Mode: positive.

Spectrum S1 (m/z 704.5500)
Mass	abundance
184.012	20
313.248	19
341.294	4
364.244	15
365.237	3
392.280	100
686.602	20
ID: The ion is C39H79NO7P+. This scan alone may not settle the call. It comes off at 53.7 min.

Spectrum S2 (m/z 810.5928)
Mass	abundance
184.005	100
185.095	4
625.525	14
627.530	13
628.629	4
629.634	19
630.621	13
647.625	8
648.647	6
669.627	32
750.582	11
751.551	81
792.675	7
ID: A weak lead: PC 38:4, C46H84NO8P, [M+H]+. This scan alone may not settle the call. Confidence 0.67. It comes off at 53.9 min.
Annotated peaks: 627.530: C41H71O4+; 625.525: C38H74O4P+

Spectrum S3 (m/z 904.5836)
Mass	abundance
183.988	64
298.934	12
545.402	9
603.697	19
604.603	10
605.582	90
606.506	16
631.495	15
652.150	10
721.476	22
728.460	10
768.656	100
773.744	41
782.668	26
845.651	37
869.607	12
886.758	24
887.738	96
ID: Best ion formula, uncertain: C47H87NO13P+. Much of the strong signal is not assigned to this ion. It comes off at 53.9 min.

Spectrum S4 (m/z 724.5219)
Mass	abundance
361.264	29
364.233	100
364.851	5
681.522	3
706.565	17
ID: Best ion formula, uncertain: C41H75NO7P+. Class: Glycerophospholipids. This scan alone may not settle the call. Confidence 0.81. It comes off at 54.0 min.

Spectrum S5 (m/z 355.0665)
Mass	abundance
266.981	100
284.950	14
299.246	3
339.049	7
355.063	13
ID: Reads as siloxane background ion. This scan alone may not settle the call. Confidence 0.93. It comes off at 54.1 min.

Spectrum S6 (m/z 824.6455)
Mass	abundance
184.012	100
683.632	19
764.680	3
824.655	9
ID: Best ion formula, uncertain: C48H91NO7P+. This scan alone may not settle the call. Confidence 0.82. It comes off at 54.2 min.

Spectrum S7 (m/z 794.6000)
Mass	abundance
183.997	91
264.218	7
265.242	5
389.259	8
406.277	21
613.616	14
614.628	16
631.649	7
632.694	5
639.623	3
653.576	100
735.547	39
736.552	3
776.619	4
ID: Best ion formula, uncertain: C46H85NO7P+. This scan alone may not settle the call. It comes off at 54.2 min.

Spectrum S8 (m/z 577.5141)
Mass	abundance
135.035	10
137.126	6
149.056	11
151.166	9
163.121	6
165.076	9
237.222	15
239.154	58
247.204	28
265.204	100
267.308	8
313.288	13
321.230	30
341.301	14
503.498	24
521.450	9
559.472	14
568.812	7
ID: The ion is C37H69O4+. This scan alone may not settle the call. It comes off at 54.4 min.

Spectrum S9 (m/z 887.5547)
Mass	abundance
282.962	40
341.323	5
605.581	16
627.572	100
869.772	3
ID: Best ion formula, uncertain: C47H84O13P+. This scan alone may not settle the call. It comes off at 54.7 min.

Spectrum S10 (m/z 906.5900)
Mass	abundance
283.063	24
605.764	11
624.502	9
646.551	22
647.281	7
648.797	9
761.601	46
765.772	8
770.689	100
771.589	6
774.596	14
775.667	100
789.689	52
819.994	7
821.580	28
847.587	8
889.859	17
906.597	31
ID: Best ion formula, uncertain: C47H87NO13P+. What was isolated is the M+2 isotope of that ion. It comes off at 54.8 min.

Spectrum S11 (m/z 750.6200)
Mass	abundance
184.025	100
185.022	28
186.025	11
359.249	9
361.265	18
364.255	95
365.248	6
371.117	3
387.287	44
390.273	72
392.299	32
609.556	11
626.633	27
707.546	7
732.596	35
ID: Best ion formula, uncertain: C45H84NO7+. This scan alone may not settle the call. It comes off at 54.9 min.

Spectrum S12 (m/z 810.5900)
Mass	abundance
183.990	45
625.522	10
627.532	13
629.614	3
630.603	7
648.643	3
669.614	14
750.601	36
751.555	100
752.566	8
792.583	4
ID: Best ion formula, uncertain: C46H85NO8P+. This scan alone may not settle the call. Confidence 0.62. It comes off at 54.9 min.
Annotated peaks: 792.583: C46H83NO7P+ loss of H2O; 751.555: C44H80O7P+ loss of C2H5NO; 669.614: C45H81O3+; 627.532: C41H71O4+; 183.990: C7H5O4P+•

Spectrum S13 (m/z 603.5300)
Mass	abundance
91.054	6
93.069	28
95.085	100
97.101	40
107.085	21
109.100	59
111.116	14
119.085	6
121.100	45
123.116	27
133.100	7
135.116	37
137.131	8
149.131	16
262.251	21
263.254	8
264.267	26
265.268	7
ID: Likely formula C39H72O5 ([M+H-H2O]+, ion C39H71O4+). Confidence 0.89. It comes off at 55.0 min.
Annotated peaks: 149.131: C11H17+; 137.131: C10H17+; 135.116: C10H15+; 133.100: C10H13+; 123.116: C9H15+; 121.100: C9H13+; 119.085: C9H11+; 111.116: C8H15+; 109.100: C8H13+; 107.085: C8H11+; 97.101: C7H13+; 95.085: C7H11+; 93.069: C7H9+; 91.054: C7H7+

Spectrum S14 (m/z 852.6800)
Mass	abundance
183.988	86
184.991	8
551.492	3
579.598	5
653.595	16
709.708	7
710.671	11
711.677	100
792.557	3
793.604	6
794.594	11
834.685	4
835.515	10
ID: Best ion formula, uncertain: C50H95NO7P+. This scan alone may not settle the call. It comes off at 55.1 min.

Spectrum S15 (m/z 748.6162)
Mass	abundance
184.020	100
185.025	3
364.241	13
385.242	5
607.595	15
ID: Best ion formula, uncertain: C42H87NO7P+. This scan alone may not settle the call. Much of the strong signal is not assigned to this ion. It comes off at 55.3 min.

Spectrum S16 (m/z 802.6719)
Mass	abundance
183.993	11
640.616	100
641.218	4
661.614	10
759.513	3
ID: Likely the lipid HexCer 40:0;O3 (C46H91NO9, [M+H]+). This scan alone may not settle the call. Confidence 0.76. It comes off at 55.3 min.
Annotated peaks: 640.616: C40H82NO4+

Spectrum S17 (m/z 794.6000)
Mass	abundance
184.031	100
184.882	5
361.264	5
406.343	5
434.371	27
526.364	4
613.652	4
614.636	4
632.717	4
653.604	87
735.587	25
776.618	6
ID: Best ion formula, uncertain: C46H85NO7P+. This scan alone may not settle the call. It comes off at 55.4 min.

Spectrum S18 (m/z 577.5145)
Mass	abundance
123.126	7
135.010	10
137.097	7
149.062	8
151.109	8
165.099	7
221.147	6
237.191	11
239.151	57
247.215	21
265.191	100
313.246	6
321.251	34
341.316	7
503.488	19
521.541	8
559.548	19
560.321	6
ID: The ion is C37H69O4+. This scan alone may not settle the call. It comes off at 55.5 min.

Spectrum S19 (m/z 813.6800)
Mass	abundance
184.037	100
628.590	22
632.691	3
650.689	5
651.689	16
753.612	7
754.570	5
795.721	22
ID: A weak lead: SM 42:2;O2, C47H93N2O6P, [M+H]+. This scan alone may not settle the call. Confidence 0.60. It comes off at 55.8 min.
Annotated peaks: 753.612: C45H86O6P+ loss of C2H8N2; 184.037: C11H6NO2+

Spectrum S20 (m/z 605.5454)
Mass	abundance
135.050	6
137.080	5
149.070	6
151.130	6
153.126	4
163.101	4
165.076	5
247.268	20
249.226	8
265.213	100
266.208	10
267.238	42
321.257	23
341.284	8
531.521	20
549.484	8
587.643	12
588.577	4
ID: Best ion formula, uncertain: C39H73O4+. It comes off at 55.9 min.

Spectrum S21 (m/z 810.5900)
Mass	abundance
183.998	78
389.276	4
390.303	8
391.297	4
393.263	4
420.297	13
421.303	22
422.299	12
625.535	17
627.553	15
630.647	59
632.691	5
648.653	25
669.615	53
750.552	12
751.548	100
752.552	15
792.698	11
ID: Best ion formula, uncertain: C46H85NO8P+. This scan alone may not settle the call. Confidence 0.57. It comes off at 56.1 min.
Annotated peaks: 751.548: C43H78NO7P+•; 750.552: C44H79O7P+•; 669.615: C45H81O3+; 630.647: C43H84NO+; 422.299: C21H45NO5P+; 421.303: C22H46O5P+

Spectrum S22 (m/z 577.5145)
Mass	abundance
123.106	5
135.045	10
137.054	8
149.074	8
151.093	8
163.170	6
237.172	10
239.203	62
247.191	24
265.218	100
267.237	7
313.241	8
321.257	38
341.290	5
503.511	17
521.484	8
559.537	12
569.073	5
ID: The ion is C37H69O4+. This scan alone may not settle the call. It comes off at 56.5 min.

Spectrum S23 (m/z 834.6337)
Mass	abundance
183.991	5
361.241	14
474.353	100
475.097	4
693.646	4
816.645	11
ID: The ion is C49H89NO7P+. This scan alone may not settle the call. Confidence 0.91. It comes off at 56.6 min.
Annotated peaks: 693.646: C48H85O2+; 474.353: C29H48NO4+

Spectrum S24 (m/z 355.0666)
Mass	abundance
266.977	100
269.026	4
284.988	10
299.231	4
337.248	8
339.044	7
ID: Reads as siloxane background ion. This scan alone may not settle the call. Confidence 0.93. It comes off at 56.7 min.

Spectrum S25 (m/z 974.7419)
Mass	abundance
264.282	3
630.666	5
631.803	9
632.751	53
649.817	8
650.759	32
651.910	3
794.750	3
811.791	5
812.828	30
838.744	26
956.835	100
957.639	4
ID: Best ion formula, uncertain: C54H104NO13+. This scan alone may not settle the call. Much of the strong signal is not assigned to this ion. It comes off at 56.7 min.

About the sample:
Source: Homo sapiens
Instrument: LTQ Orbitrap Velos
Preparation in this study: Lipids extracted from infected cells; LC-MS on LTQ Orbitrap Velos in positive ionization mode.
Run details: dose: MOI 5; time: 24 h post-infection; method: lipidomics, positive ionization, LTQ Orbitrap Velos; strain: 2B4; treatment: mock infection; material: cells
Title: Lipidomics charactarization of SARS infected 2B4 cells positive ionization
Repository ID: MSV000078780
